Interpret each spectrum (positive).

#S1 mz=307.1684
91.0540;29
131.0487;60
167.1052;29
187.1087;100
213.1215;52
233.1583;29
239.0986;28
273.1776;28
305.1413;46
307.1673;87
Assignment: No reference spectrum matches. No confident formula. By mass alone: 91.0540 C7H7+. Commonly read as 91.0540 (benzyl or tropylium), though other structures fit. Observed at 3.8 min.

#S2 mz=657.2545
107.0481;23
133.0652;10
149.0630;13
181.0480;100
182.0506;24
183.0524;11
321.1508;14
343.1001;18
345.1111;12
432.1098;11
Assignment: Tentative composition C34H41O13+. (p = 0.54). Observed at 3.9 min.
Peak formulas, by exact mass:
  345.1111 C22H17O4+
  343.1001 C15H19O9+
  181.0480 C9H9O4+
  133.0652 C9H9O+
  107.0481 C7H7O+

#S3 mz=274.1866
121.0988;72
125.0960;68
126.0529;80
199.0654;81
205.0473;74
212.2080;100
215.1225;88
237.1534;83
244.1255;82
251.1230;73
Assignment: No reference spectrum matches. No confident formula. Observed at 4.4 min.

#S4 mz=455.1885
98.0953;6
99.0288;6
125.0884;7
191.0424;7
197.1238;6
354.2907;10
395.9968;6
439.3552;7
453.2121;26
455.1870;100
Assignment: Tentative composition C20H32NaO10+. Another ion of the same compound would help confirm this. Observed at 4.3 min.

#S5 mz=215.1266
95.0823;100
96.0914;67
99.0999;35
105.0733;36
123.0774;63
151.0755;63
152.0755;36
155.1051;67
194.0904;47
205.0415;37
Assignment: Likely formula C11H18O4 ([M+H]+, ion C11H19O4+). Much of the strong signal is not assigned to this ion. Observed at 3.7 min.

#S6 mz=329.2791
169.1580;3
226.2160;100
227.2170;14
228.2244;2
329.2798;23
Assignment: The ion is C18H37N2O3+. (p = 0.99). Observed at 4.5 min.
Peak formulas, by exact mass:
  329.2798 precursor
  226.2160 C14H28NO+
Chance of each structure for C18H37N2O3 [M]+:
  carboxymethyl-dimethyl-[3-(undecanoylamino)propyl]azanium, CCCCCCCCCCC(=O)NCCC[N+](C)(C)CC(=O)O, p=0.30
  something else, p=0.70

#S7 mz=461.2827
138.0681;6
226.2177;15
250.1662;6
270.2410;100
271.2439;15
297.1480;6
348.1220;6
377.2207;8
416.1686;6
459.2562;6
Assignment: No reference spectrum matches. Candidate ion formulas, none certain: C26H41N2O3S+ 0.09. Observed at 4.6 min.

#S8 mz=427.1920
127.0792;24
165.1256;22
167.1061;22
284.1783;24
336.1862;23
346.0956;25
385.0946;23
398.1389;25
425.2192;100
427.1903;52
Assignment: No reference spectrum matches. No confident formula. Observed at 4.1 min.

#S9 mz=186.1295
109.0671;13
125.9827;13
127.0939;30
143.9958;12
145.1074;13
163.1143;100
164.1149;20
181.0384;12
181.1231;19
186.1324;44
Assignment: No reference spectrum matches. No confident formula. Observed at 3.6 min.

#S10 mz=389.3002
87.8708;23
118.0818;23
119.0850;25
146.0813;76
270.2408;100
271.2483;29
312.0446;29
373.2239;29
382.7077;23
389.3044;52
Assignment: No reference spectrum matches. Candidate ion formulas, none certain: C20H41N2O5+ 0.19. By mass alone: 146.0813 C6H12NO3+, 119.0850 C9H11+. Observed at 4.6 min.

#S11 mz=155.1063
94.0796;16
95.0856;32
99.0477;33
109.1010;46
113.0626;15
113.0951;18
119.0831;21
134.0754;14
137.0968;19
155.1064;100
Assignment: The ion is C9H15O2+. Observed at 3.7 min.

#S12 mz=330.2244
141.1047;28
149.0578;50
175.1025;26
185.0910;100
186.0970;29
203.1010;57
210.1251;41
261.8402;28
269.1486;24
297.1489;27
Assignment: Tentative composition C17H32NO5+. This scan alone may not settle the call. Much of the strong signal is not assigned to this ion. Observed at 4.0 min.

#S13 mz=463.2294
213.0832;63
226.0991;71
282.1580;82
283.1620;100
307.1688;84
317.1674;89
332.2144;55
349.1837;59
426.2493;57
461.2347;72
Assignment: Tentative composition C25H35O8+. This scan alone may not settle the call. Much of the strong signal is not assigned to this ion. Observed at 3.8 min.

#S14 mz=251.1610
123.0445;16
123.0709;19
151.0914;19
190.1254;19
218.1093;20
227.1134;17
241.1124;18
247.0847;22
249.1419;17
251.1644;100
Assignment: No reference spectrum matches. No confident formula. Observed at 4.1 min.

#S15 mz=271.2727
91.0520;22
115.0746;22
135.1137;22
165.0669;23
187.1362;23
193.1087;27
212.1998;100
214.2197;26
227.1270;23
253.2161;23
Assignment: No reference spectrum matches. No confident formula. Precursor loses C3H9N to 212.1998. Observed at 4.4 min.

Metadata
Sample origin: Homo sapiens
Mass spectrometer: maXis
Study design: Forensic study of skin chemistry from swabs of volunteers' hands (fingers and palm) and of their personal objects such as phones, keys and wallets. Samples come from many healthy volunteers, analysed by LC-MS/MS.
Sample: clinical group: healthy; method: C18 reverse phase, ESI positive, maXis Impact HD; extract: ethanol-water (1:1); material: skin swab, palm
Title: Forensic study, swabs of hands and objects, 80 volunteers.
